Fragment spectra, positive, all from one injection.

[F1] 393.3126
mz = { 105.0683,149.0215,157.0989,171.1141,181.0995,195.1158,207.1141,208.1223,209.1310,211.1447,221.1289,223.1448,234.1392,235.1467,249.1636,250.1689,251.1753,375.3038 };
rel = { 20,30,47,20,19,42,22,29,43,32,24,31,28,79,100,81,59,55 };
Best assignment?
Unknown. Retention 395 s.

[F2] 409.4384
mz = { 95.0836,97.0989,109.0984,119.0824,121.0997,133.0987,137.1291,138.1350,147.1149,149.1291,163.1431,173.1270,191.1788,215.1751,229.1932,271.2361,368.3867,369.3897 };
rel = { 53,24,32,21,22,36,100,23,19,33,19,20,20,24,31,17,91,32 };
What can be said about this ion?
Small ions: 163.1431 C7H19N2O2+. Retention 568 s.

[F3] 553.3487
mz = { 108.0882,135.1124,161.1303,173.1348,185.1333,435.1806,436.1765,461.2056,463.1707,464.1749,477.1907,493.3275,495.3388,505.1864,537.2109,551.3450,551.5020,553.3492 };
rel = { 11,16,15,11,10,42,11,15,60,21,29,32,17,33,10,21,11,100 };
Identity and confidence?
Best ion formula, uncertain: C32H50NaO6+. Much of the strong signal is not assigned to this ion. Retention 419 s.

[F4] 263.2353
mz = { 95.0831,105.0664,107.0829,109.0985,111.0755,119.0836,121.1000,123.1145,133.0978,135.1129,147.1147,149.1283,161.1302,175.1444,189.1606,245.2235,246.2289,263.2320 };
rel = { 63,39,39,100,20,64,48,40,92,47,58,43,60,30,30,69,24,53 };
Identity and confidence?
Unknown. Retention 444 s.

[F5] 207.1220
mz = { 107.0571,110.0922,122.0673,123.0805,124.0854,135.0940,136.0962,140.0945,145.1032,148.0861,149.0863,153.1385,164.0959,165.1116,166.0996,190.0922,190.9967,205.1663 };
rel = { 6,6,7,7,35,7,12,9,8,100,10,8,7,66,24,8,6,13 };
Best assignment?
Mass differences fit C2H2O to 165.1116. Small ions: 148.0861 C8H10N3+, 136.0962 C5H14NO3+. Retention 730 s.

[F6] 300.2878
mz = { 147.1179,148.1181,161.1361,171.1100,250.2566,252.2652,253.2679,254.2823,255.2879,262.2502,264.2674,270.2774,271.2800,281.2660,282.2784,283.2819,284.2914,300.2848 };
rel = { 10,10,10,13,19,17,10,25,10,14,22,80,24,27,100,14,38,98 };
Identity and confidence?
Mass differences fit H2O to 282.2784, CH2O to 270.2774, 2 H2O to 264.2674, CH2O2 to 254.2823. Retention 332 s.

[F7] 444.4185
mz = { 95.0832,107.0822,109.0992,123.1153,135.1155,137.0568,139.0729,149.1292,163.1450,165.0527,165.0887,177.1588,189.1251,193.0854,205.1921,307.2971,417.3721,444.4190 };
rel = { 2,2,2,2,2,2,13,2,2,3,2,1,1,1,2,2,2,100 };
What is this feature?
Best ion formula, uncertain: C30H54NO+. A better scan would help confirm this. Retention 540 s.

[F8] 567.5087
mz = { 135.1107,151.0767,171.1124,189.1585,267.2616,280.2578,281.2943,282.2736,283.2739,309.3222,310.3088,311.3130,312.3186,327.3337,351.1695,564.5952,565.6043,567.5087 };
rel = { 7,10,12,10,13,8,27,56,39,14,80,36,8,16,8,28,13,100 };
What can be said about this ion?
Best ion formula, uncertain: C34H67N2O4+. Retention 686 s.

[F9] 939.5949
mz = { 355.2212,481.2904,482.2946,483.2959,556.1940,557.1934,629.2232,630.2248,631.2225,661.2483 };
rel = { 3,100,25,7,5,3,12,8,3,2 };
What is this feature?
C56H84NaO10+; most likely C28H42O5 as [2M+Na]+. No structure assigned. This ion alone may not settle the call. Retention 439 s.

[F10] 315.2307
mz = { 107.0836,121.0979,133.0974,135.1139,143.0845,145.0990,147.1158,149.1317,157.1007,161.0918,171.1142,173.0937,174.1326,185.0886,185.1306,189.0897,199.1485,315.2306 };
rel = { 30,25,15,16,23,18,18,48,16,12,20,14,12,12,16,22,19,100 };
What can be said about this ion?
Ion formula C21H31O2+; adduct and structure open. May be an in-source fragment. Retention 438 s.

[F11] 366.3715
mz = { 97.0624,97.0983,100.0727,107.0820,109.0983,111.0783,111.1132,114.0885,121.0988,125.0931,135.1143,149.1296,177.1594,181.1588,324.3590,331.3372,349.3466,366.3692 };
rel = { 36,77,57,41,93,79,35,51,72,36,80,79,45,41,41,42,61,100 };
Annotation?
No confident match or formula. Retention 535 s.

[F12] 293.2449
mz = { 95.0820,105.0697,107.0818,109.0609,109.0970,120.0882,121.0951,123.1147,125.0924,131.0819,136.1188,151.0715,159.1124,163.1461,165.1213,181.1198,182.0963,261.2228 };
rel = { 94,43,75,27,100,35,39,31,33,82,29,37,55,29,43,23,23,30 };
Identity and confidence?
No confident match or formula. Retention 414 s.

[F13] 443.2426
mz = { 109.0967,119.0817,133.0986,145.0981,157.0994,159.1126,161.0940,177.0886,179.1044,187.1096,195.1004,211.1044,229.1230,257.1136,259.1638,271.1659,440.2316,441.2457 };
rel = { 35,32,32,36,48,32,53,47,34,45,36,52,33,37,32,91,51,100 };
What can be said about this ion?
Small ions: 159.1126 C7H15N2O2+, 119.0817 C4H11N2O2+. Retention 221 s.

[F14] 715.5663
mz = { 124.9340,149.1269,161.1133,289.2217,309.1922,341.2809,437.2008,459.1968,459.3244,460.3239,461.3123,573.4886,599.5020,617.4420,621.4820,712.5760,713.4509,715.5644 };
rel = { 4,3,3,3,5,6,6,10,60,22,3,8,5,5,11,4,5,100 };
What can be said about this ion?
Best ion formula, uncertain: C46H76NaO4+. This ion alone may not settle the call. Retention 720 s.
Fragment ions: 715.5644 C46H76NaO4+ (precursor); 621.4820 C39H66NaO4+ (C7H10 lost); 573.4886 C37H65O4+ (C9H11Na lost); 459.3244 C30H44NaO2+; 341.2809 C22H38NaO+

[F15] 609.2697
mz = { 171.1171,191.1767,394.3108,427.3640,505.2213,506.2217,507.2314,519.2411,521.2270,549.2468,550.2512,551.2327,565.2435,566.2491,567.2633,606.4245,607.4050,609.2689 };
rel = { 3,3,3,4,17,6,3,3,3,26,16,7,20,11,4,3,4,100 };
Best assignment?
Mass differences fit C2H4O2 to 549.2468. Small ions: 171.1171 C13H15+. Retention 383 s.

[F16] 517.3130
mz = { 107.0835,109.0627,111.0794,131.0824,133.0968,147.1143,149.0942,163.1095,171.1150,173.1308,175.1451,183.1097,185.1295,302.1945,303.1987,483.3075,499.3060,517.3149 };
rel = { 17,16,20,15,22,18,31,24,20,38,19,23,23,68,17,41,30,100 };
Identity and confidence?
Best ion formula, uncertain: C30H45O7+. A better scan would help confirm this. Much of the strong signal is not assigned to this ion. Retention 220 s.

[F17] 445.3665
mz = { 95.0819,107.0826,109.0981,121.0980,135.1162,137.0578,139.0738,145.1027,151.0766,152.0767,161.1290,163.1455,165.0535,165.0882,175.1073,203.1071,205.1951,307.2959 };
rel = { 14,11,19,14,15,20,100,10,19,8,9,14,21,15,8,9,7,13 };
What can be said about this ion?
Best ion formula, uncertain: C29H49O3+. A better scan would help confirm this. Much of the strong signal is not assigned to this ion. Retention 541 s.

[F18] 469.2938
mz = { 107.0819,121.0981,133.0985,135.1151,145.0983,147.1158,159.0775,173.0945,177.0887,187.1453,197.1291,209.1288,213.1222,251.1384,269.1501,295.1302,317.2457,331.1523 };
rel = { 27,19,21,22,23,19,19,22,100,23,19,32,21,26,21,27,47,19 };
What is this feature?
Best ion formula, uncertain: C29H41O5+. A better scan would help confirm this. Much of the strong signal is not assigned to this ion. Retention 287 s.

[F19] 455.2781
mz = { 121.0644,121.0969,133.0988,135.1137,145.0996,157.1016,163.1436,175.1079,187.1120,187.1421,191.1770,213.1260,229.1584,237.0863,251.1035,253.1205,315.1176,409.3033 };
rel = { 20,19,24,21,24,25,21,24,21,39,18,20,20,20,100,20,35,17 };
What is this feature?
Best ion formula, uncertain: C28H39O5+. A better scan would help confirm this. Much of the strong signal is not assigned to this ion. Retention 317 s.

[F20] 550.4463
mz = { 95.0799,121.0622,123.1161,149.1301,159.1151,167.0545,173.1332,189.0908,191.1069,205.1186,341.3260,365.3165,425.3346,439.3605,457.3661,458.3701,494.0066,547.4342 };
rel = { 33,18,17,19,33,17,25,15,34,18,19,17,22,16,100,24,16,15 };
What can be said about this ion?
Best ion formula, uncertain: C33H60NO5+. Retention 502 s.

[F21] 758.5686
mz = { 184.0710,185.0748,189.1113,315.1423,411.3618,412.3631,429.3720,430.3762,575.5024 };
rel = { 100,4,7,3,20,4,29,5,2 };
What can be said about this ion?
Ion formula C42H81NO8P+; adduct and structure open. Retention 473 s.

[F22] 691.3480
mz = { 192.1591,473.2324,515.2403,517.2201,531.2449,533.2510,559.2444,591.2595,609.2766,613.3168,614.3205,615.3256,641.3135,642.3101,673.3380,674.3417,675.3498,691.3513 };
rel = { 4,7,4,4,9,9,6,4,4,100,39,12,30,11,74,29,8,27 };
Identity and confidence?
Best ion formula, uncertain: C41H47N4O6+. Retention 520 s.
Fragment ions: 691.3513 C41H47N4O6+ (precursor); 673.3380 C41H45N4O5+ (H2O lost); 641.3135 C40H41N4O4+ (CH6O2 lost); 613.3168 C39H41N4O3+ (C2H6O3 lost); 591.2595 C35H35N4O5+ (C6H12O lost); 531.2449 C38H31N2O+ (C3H16N2O5 lost); 515.2403 C32H35O6+ (C9H12N4 lost); 192.1591 C9H22NO3+

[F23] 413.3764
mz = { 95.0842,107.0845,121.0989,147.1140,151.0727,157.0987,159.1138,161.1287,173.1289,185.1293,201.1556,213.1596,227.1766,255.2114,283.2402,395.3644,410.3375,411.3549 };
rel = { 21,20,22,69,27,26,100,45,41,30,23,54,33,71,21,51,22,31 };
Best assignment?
Best ion formula, uncertain: C29H49O+. A better scan would help confirm this. Much of the strong signal is not assigned to this ion. Retention 544 s.

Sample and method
Organism: Atta texana
MS platform: maXis
Sample metadata: setting: fungus garden layer A; material: fungus garden; method: C18 reversed phase LC, maXis Q-TOF, ESI positive; extract: dichloromethane-methanol (2:1)
Project: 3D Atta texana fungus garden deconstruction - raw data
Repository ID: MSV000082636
